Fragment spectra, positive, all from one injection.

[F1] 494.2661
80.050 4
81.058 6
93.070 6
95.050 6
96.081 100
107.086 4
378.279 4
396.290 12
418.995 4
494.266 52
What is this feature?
Mass differences fit H3PO4 to 396.290. Fragments with one fitting formula: 96.081 C6H10N+, 95.050 C6H7O+, 93.070 C7H9+. Eluted at 465 s.

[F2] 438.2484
81.070 34 C6H9+
339.196 35 C22H27O3+
357.169 46
357.208 46 C22H29O4+
375.180 64
385.158 40
385.205 52
403.174 100
403.213 79 C23H31O6+
421.178 66
Best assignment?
Ion formula C23H36NO7+; adduct and structure open. Eluted at 460 s.

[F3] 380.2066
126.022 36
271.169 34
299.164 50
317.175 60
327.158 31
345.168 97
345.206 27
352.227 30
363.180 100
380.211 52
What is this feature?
Best ion formula, uncertain: C20H30NO6+. Another ion of the same compound would help confirm this. Eluted at 484 s.

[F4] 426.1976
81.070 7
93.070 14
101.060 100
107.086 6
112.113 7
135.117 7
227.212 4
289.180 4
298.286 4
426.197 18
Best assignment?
Fragments with one fitting formula: 135.117 C10H15+, 112.113 C7H14N+, 107.086 C8H11+, 101.060 C5H9O2+, 93.070 C7H9+, 81.070 C6H9+. Tentative formulas, best first: C21H33ClN3O2S+ (score 0.08, explains 75%). Eluted at 477 s.

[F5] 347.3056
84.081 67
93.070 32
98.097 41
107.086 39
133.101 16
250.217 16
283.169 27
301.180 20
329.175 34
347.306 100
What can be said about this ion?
Tentative formulas, best first: C22H39N2O+ (score 0.53, explains 62%). Top candidate: [M+H]+ of C22H38N2O. Assuming C22H39N2O+: assigned ions: 250.217 C16H28NO+, 107.086 C8H11+, 98.097 C6H12N+, 93.070 C7H9+, 84.081 C5H10N+. Eluted at 464 s.

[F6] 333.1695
81.070 37 C6H9+
93.070 32 C7H9+
95.086 30 C7H11+
107.086 39 C8H11+
133.101 31
269.154 43 C18H21O2+
287.164 59 C18H23O3+
315.159 62
315.196 35
333.169 100 precursor
Best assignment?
Ion formula C19H25O5+; adduct and structure open. Eluted at 458 s.

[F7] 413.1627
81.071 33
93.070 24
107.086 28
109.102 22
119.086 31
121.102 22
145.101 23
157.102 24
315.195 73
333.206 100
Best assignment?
Mass differences fit SO3 to 333.206. Fragments with one fitting formula: 157.102 C12H13+, 119.086 C9H11+, 109.102 C8H13+, 107.086 C8H11+, 93.070 C7H9+, 81.071 C6H9+. Eluted at 467 s.

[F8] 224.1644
124.076 2
136.076 2
148.076 1
150.091 3
152.107 4 C9H14NO+
163.099 4
164.107 23 C10H14NO+
178.123 5 C11H16NO+
206.154 69 C13H20NO+
224.165 100 precursor
Identity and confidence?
Likely formula C13H21NO2 ([M+H]+, ion C13H22NO2+). Eluted at 480 s.

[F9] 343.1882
83.086 32 C6H11+
98.985 84 H4O4P+
101.097 31 C6H13O+
107.086 24 C8H11+
125.000 26 C2H6O4P+
143.011 70 C2H8O5P+
199.074 33 C6H16O5P+
243.099 81 C8H20O6P+
325.180 28 C14H30O6P+
343.190 100 precursor
Identity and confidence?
Tentatively bis(2-butoxyethyl) 2-hydroxyethyl phosphate, CCCCOCCOP(=O)(OCCO)OCCOCCCC or a related isomer (C14H31O7P, [M+H]+). Eluted at 491 s.
Structure candidates for C14H31O7P [M+H]+, most likely first: bis(2-butoxyethyl) 2-hydroxyethyl phosphate, CCCCOCCOP(=O)(OCCO)OCCOCCCC (0.23) | other (0.77)

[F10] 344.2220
95.086 11 C7H11+
98.061 18 C5H8NO+
98.985 14
123.081 10 C8H11O+
157.101 10
185.096 83 C13H13O+
202.123 18 C13H16NO+
263.202 11 C17H27O2+
273.164 11
344.222 100 precursor
Which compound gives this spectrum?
Likely formula C21H29NO3 ([M+H]+, ion C21H30NO3+). Eluted at 490 s.

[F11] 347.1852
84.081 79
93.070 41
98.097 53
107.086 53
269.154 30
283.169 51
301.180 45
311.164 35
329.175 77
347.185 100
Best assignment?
Mass differences fit H2O to 329.175, 2 H2O to 311.164, CH2O2 to 301.180, CH2O2 + H2O to 283.169. Fragments with one fitting formula: 107.086 C8H11+, 98.097 C6H12N+, 93.070 C7H9+, 84.081 C5H10N+. Eluted at 465 s.

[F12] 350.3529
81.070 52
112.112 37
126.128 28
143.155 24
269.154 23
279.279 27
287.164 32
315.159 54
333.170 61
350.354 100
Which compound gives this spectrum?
Best ion formula, uncertain: C22H44N3+. Eluted at 460 s.

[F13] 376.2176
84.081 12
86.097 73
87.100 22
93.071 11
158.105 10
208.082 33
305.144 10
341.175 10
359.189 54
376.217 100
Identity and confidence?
Fragments with one fitting formula: 93.071 C7H9+, 86.097 C5H12N+, 84.081 C5H10N+. Eluted at 461 s.

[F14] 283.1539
83.086 19 C6H11+
85.029 21 C4H5O2+
107.086 53 C8H11+
125.096 100 C8H13O+
139.075 15 C8H11O2+
141.055 25 C7H9O3+
149.060 30 C9H9O2+
181.122 45 C11H17O2+
205.122 23 C13H17O2+
223.133 70 C13H19O3+
What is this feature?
Likely formula C15H22O5 ([M+H]+, ion C15H23O5+). Eluted at 473 s.

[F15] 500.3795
81.071 40 C6H9+
95.086 12 C7H11+
109.065 15 C7H9O+
115.076 12 C6H11O2+
117.091 100 C6H13O2+
151.112 27 C10H15O+
175.133 43 C9H19O3+
225.197 15
233.174 14
276.269 52
What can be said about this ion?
Likely PPG (8), CC(O)COC(C)COC(C)COC(C)COC(C)COC(C)COC(C)COC(C)CO or a close isomer (C24H50O9, [M+NH4]+). Class: Organooxygen compounds. Eluted at 465 s.
Structure candidates for C24H50O9 [M+NH4]+, most likely first: PPG (8), CC(O)COC(C)COC(C)COC(C)COC(C)COC(C)COC(C)COC(C)CO (0.30) | other (0.70)

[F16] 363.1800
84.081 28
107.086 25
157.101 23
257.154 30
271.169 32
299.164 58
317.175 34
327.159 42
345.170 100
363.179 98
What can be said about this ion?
Mass differences fit H2O to 345.170, CH2O2 to 317.175, CH2O2 + H2O to 299.164. Fragments with one fitting formula: 107.086 C8H11+, 84.081 C5H10N+. Eluted at 464 s.

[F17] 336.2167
137.096 39 C9H13O+
173.133 26 C13H17+
201.128 22 C14H17O+
217.159 41 C15H21O+
245.154 45 C16H21O2+
273.149 58 C17H21O3+
301.144 69
301.180 43 C19H25O3+
319.154 100
319.191 42 C19H27O4+
Best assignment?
Likely formula C19H26O4 ([M+NH4]+, ion C19H30NO4+). Eluted at 470 s.

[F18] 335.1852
81.070 32 C6H9+
95.086 33 C7H11+
97.065 38 C6H9O+
107.086 32 C8H11+
119.086 32 C9H11+
145.101 34
271.170 39 C18H23O2+
289.180 33
317.175 54
335.185 100 precursor
What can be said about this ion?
Ion formula C19H27O5+; adduct and structure open. Eluted at 479 s.

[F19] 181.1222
81.070 2 C6H9+
93.070 5 C7H9+
95.086 6 C7H11+
107.086 11 C8H11+
121.101 8
135.117 24 C10H15+
139.075 4 C8H11O2+
145.101 6
163.112 19 C11H15O+
181.122 100 precursor
What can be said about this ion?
Likely Dihydroactinidiolide, CC1(C)CCCC2(C)OC(=O)C=C12 (C11H16O2, [M+H]+). Class: Benzofurans. Eluted at 467 s.
Structure candidates for C11H16O2 [M+H]+, most likely first: Dihydroactinidiolide, CC1(C)CCCC2(C)OC(=O)C=C12 (0.84) | other (0.16)

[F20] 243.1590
81.071 28 C6H9+
95.086 34 C7H11+
119.086 21 C9H11+
133.101 20
161.133 85 C12H17+
171.117 21 C13H15+
179.143 45 C12H19O+
189.127 29 C13H17O+
225.148 18
243.159 100 precursor
Which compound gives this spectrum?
Likely formula C13H22O4 ([M+H]+, ion C13H23O4+). Class: Fatty Acyls. Eluted at 467 s.

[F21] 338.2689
98.097 24 C6H12N+
101.060 31 C5H9O2+
116.107 14 C6H14NO+
174.149 34 C9H20NO2+
257.153 22
275.164 21
285.149 13
303.159 37
321.169 42
338.269 100 precursor
Which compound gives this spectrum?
Likely formula C20H35NO3 ([M+H]+, ion C20H36NO3+). Eluted at 478 s.

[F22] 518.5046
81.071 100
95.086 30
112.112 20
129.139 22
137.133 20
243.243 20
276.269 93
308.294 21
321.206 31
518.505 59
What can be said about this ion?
Fragments with one fitting formula: 137.133 C10H17+, 129.139 C7H17N2+, 112.112 C7H14N+, 95.086 C7H11+, 81.071 C6H9+. Eluted at 480 s.

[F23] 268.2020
83.050 40 C5H7O+
85.029 4
119.086 4 C9H11+
142.098 39 C6H12N3O+
173.096 4
186.160 100 C9H20N3O+
205.122 3
233.153 3
251.128 4
268.204 18 precursor
Best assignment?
Best ion formula, uncertain: C14H26N3O2+. Eluted at 475 s.

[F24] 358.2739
81.071 17 C6H9+
93.070 18 C7H9+
95.086 19 C7H11+
107.086 19 C8H11+
109.102 22 C8H13+
112.112 8 C7H14N+
133.101 8
135.117 15 C10H15+
139.112 10 C9H15O+
358.274 100 precursor
Annotation?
Best ion formula, uncertain: C23H36NO2+. Eluted at 461 s.
Structure candidates for C23H35NO2 [M+H]+, most likely first: CC(C)CC(=O)C1CCC2C3CCC4NC(=O)C=CC4(C)C3CCC12C (0.14) | CCC(C)C(=O)C1CCC2C3CCC4NC(=O)C=CC4(C)C3CCC12C (0.06) | other (0.80)

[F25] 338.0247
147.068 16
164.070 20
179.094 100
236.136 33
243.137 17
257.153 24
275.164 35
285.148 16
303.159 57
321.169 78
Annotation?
Unknown. Eluted at 472 s.

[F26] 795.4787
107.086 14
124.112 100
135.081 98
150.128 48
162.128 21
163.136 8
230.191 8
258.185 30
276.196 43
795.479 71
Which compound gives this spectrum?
Fragments with one fitting formula: 162.128 C11H16N+, 150.128 C10H16N+, 135.081 C9H11O+, 124.112 C8H14N+, 107.086 C8H11+. Eluted at 476 s.

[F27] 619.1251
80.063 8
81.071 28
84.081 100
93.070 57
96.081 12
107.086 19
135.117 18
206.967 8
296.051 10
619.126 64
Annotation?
Tentative formulas, best first: C23H27N2O18+ (score 0.53, explains 92%). Top candidate: [M+H]+ of C23H26N2O18. Assuming C23H27N2O18+: fragments: 135.117 C10H15+, 107.086 C8H11+, 96.081 C6H10N+, 93.070 C7H9+, 84.081 C5H10N+, 81.071 C6H9+. Eluted at 456 s.

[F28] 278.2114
81.071 10 C6H9+
95.086 8 C7H11+
135.117 9 C10H15+
145.101 7
151.112 8 C10H15O+
161.133 14 C12H17+
201.164 14 C15H21+
219.174 19 C15H23O+
236.201 37 C15H26NO+
278.212 100 precursor
Which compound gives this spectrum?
Likely formula C17H27NO2 ([M+H]+, ion C17H28NO2+). Eluted at 483 s.

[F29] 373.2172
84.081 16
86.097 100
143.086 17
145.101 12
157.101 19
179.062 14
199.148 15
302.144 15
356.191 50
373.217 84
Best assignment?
Mass differences fit NH3 to 356.191. Fragments with one fitting formula: 143.086 C11H11+, 86.097 C5H12N+, 84.081 C5H10N+. Eluted at 462 s.

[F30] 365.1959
81.070 52 C6H9+
93.070 62 C7H9+
107.086 60 C8H11+
145.101 61
159.117 53 C12H15+
187.148 51 C14H19+
301.180 73
329.174 70
347.185 100
365.195 67 precursor
What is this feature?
Likely formula C20H28O6 ([M+H]+, ion C20H29O6+). Eluted at 469 s.
Structure candidates for C20H28O6 [M+H]+, most likely first: CC12CCCC34COC(C)(CC(OC1=O)C23)C41CCC2(COC(O)C2)O1 (0.07) | Amarolide, CC1CC(O)C(=O)C2(C)C1CC1OC(=O)CC3C(C)C(=O)C(O)C2C13C (0.04) | other (0.89)

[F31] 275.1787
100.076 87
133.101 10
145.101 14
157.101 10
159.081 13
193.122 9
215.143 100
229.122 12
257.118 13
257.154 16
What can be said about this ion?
Fragments with one fitting formula: 157.101 C12H13+, 100.076 C5H10NO+. Eluted at 488 s.

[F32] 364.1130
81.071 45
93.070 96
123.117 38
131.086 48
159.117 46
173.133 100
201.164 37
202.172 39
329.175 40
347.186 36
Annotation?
Fragments with one fitting formula: 159.117 C12H15+, 131.086 C10H11+, 123.117 C9H15+, 93.070 C7H9+, 81.071 C6H9+. Tentative formulas, best first: C19H23ClNO2S+ (score 0.17, explains 78%). Eluted at 472 s.

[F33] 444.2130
100.040 3
135.080 6 C9H11O+
147.080 4
161.096 6 C11H13O+
173.096 19 C12H13O+
234.112 100 C13H16NO3+
427.186 25
Which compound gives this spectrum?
Likely CC(C)(c1ccc(OCC2CNC(=O)O2)cc1)c1ccc(OCC2CNC(=O)O2)cc1 (C23H26N2O6, [M+NH4]+). Class: Benzene and substituted derivatives. Eluted at 485 s.
Structure candidates for C23H26N2O6 [M+NH4]+, most likely first: CC(C)(c1ccc(OCC2CNC(=O)O2)cc1)c1ccc(OCC2CNC(=O)O2)cc1 (0.73) | other (0.27)

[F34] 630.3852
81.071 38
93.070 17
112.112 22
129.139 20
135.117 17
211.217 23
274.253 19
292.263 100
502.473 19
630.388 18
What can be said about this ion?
Fragments with one fitting formula: 135.117 C10H15+, 129.139 C7H17N2+, 112.112 C7H14N+, 93.070 C7H9+, 81.071 C6H9+. Eluted at 457 s.

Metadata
Source given for the study: environmental samples
MS platform: Q Exactive
Preparation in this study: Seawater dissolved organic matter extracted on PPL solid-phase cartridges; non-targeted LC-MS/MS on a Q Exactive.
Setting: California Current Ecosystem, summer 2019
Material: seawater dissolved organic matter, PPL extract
Extract: PPL solid-phase extraction
Project: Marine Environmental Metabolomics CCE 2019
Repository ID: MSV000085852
